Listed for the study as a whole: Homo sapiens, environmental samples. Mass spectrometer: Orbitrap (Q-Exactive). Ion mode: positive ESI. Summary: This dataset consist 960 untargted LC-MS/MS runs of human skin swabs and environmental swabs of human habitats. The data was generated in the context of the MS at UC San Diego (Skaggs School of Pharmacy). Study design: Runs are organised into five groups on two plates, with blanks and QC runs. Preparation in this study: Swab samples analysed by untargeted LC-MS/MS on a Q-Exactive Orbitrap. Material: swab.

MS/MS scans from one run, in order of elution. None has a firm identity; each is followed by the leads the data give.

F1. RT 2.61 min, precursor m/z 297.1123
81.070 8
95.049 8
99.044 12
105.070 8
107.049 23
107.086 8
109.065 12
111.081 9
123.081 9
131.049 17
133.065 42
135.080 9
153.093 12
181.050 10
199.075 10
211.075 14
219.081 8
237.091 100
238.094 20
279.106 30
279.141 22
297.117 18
Best ion formula, uncertain: C18H17O4+.
Assigned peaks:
  237.091: C16H13O2+ loss of C2H4O2
  219.081: C16H11O+ loss of C2H6O3
  211.075: C14H11O2+ loss of C4H6O2
  199.075: C13H11O2+ loss of C5H6O2
  181.050: C9H9O4+ loss of C9H8
  133.065: C9H9O+ loss of C9H8O3
  131.049: C9H7O+ loss of C9H10O3
  111.081: C7H11O+ loss of C11H6O3
  109.065: C7H9O+ loss of C11H8O3
  107.086: C8H11+ loss of C10H6O4
  107.049: C7H7O+ loss of C11H10O3
  105.070: C8H9+ loss of C10H8O4
  99.044: C5H7O2+ loss of C13H10O2
  95.049: C6H7O+
  81.070: C6H9+
Chance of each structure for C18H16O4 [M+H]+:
  O=C1CCc2ccc(O)c(c2)Oc2ccc(cc2)C=CCO1: 38%
  other: 62%

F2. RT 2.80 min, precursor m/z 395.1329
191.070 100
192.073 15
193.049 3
Best ion formula, uncertain: C19H23O9+.
Assigned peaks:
  191.070: C11H11O3+

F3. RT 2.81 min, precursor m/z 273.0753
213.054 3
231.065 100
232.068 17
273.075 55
Ion C15H13O5+, likely [M+H]+ of C15H12O5; structure open.
Assigned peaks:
  273.075: precursor
  231.065: C13H11O4+ loss of C2H2O

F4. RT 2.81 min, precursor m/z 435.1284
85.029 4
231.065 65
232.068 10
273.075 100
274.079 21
Ion C21H23O10+, likely [M+H]+ of C21H22O10; structure open.
Assigned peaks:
  273.075: C15H13O5+ loss of C6H10O5
  231.065: C13H11O4+
  85.029: C4H5O2+

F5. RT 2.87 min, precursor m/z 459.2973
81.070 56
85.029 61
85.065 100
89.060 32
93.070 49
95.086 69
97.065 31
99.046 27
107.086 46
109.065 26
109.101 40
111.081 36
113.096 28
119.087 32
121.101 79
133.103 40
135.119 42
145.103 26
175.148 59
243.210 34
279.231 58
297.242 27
Fragments with one fitting formula: 113.096 C7H13O+, 111.081 C7H11O+, 109.101 C8H13+, 109.065 C7H9O+, 107.086 C8H11+, 97.065 C6H9O+, 95.086 C7H11+, 93.070 C7H9+, 89.060 C4H9O2+, 85.065 C5H9O+, 85.029 C4H5O2+, 81.070 C6H9+. Commonly read as 89.060 (polyethylene glycol unit), though other structures fit. No formula scored well. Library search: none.

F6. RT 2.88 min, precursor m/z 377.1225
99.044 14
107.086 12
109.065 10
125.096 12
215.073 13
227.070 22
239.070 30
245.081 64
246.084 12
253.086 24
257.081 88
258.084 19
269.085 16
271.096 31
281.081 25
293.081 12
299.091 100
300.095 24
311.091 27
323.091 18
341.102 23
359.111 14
Ion C19H21O8+, likely [M+H]+ of C19H20O8; structure open.
Assigned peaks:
  341.102: C19H17O6+ loss of 2 H2O
  323.091: C19H15O5+ loss of 3 H2O
  311.091: C18H15O5+ loss of CH6O3
  299.091: C17H15O5+ loss of C2H6O3
  293.081: C18H13O4+ loss of CH8O4
  281.081: C17H13O4+ loss of C2H8O4
  271.096: C16H15O4+ loss of C3H6O4
  257.081: C15H13O4+ loss of C4H8O4
  253.086: C16H13O3+ loss of C3H8O5
  245.081: C14H13O4+ loss of C5H8O4
  239.070: C15H11O3+ loss of C4H10O5
  227.070: C14H11O3+ loss of C5H10O5
  109.065: C7H9O+
  107.086: C8H11+
  99.044: C5H7O2+
Chance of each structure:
  aloesin, CC(=O)Cc1cc(=O)c2c(C)cc(O)c(C3OC(CO)C(O)C(O)C3O)c2o1 as [M+H-H2O]+: 14%
  Hyperinone, O=C(c1ccccc1)c1cc(O)c(C2OC(CO)C(O)C(O)C2O)c(O)c1 as [M+H]+: 5%
  other: 81%

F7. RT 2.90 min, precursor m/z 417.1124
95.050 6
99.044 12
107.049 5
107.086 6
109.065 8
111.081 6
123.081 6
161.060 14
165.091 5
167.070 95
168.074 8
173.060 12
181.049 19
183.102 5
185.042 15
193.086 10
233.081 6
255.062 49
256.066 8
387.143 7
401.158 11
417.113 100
Fragments with one fitting formula: 111.081 C7H11O+, 109.065 C7H9O+, 107.086 C8H11+, 107.049 C7H7O+, 99.044 C5H7O2+, 95.050 C6H7O+. No formula scored well. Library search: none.

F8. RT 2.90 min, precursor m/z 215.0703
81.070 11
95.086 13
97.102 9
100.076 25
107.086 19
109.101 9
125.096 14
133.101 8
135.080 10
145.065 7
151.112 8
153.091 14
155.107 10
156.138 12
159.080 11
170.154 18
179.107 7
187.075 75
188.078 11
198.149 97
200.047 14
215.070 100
Best ion formula, uncertain: C13H11O3+.

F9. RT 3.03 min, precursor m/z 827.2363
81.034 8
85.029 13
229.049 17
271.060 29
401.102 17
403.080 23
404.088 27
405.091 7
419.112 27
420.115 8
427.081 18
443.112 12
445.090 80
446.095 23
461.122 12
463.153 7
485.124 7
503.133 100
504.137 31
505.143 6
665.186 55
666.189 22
Ion C40H43O19+, likely [M+H]+ of C40H42O19; structure open.
Assigned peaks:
  665.186: C34H33O14+ loss of C6H10O5
  503.133: C28H23O9+
  485.124: C28H21O8+
  463.153: C30H23O5+
  461.122: C26H21O8+
  443.112: C26H19O7+
  427.081: C25H15O7+
  419.112: C24H19O7+
  401.102: C24H17O6+
  271.060: C15H11O5+
  229.049: C13H9O4+
  85.029: C4H5O2+
  81.034: C5H5O+

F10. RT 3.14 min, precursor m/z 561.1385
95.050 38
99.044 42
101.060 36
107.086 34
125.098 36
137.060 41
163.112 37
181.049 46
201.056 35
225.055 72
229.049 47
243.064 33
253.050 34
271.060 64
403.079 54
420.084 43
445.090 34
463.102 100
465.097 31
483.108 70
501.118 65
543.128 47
Ion C30H25O11+, likely [M+H]+ of C30H24O11; structure open.
Assigned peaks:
  543.128: C30H23O10+ loss of H2O
  501.118: C28H21O9+ loss of C2H4O2
  483.108: C28H19O8+ loss of C2H6O3
  465.097: C28H17O7+ loss of C2H8O4
  463.102: C25H19O9+ loss of C5H6O2
  420.084: C23H16O8+•
  271.060: C15H11O5+
  253.050: C15H9O4+
  229.049: C13H9O4+
  225.055: C14H9O3+
  201.056: C12H9O3+
  181.049: C9H9O4+
  163.112: C11H15O+
  137.060: C8H9O2+
  107.086: C8H11+
  101.060: C5H9O2+
  99.044: C5H7O2+
  95.050: C6H7O+

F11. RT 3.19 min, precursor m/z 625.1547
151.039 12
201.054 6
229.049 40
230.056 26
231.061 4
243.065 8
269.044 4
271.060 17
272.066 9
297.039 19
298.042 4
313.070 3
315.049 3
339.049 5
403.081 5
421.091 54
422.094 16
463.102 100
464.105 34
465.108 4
Best ion formula, uncertain: C31H29O14+.
Assigned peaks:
  463.102: C25H19O9+ loss of C6H10O5
  421.091: C23H17O8+
  403.081: C23H15O7+
  339.049: C18H11O7+
  297.039: C16H9O6+
  271.060: C15H11O5+
  243.065: C14H11O4+
  229.049: C13H9O4+
  201.054: C12H9O3+
  151.039: C8H7O3+

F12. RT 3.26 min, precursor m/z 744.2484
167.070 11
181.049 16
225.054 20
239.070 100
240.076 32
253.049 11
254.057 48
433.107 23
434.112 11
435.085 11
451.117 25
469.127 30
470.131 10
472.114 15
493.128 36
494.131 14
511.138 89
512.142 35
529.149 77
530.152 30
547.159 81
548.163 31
Best ion formula, uncertain: C36H42NO16+.
Assigned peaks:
  547.159: C30H27O10+ loss of C6H15NO6
  254.057: C15H10O4+•
  253.049: C15H9O4+
  239.070: C15H11O3+
  225.054: C14H9O3+
  181.049: C9H9O4+
  167.070: C9H11O3+

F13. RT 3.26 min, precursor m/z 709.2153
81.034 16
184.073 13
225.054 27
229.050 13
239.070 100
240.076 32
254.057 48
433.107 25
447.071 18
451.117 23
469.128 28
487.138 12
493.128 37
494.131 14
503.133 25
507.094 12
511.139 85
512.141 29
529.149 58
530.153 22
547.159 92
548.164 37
Fragments with one fitting formula: 81.034 C5H5O+. No formula scored well. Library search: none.

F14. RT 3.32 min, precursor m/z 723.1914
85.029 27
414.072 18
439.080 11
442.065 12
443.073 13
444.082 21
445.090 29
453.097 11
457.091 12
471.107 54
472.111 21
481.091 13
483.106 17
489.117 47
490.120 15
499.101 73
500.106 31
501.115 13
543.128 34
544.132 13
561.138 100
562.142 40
Best ion formula, uncertain: C36H35O16+.
Assigned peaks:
  561.138: C30H25O11+ loss of C6H10O5
  543.128: C30H23O10+ loss of C6H12O6
  499.101: C28H19O9+
  489.117: C27H21O9+
  483.106: C28H19O8+
  481.091: C28H17O8+
  471.107: C27H19O8+
  457.091: C26H17O8+
  453.097: C27H17O7+
  85.029: C4H5O2+

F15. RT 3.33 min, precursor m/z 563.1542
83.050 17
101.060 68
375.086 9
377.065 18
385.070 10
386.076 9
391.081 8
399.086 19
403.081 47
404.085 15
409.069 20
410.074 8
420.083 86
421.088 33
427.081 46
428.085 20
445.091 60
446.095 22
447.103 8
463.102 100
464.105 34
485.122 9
Best ion formula, uncertain: C30H27O11+.
Assigned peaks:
  463.102: C25H19O9+ loss of C5H8O2
  445.091: C25H17O8+ loss of C5H10O3
  427.081: C25H15O7+ loss of C5H12O4
  420.083: C23H16O8+•
  403.081: C23H15O7+ loss of C7H12O4
  399.086: C24H15O6+ loss of C6H12O5
  391.081: C22H15O7+ loss of C8H12O4
  375.086: C22H15O6+ loss of C8H12O5
  101.060: C5H9O2+
  83.050: C5H7O+
